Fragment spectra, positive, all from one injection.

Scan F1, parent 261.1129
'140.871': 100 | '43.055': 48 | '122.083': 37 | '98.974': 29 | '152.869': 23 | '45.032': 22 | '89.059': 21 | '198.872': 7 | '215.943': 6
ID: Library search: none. No formula scored well. Small ions: 89.059 C4H9O2+, 43.055 C3H7+.

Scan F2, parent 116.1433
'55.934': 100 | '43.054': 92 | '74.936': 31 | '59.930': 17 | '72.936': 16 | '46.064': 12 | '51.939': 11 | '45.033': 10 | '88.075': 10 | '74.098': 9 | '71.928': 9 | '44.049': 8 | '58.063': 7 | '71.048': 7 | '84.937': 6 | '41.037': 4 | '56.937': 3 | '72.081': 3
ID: Likely formula C7H17N ([M+H]+, ion C7H18N+). Some main peaks are unassigned, so the spectrum may be mixed.

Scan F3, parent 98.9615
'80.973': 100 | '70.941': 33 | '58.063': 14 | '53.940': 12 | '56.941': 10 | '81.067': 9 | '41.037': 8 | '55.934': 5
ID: Reads as inorganic or metal-containing ion. Estimated probability 0.80.

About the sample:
Species: Homo sapiens
Mass spectrometer: 6545 Q-TOF LC/MS
Study: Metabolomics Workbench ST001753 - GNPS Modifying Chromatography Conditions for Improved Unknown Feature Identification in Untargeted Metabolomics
Tags: GNPS
Repository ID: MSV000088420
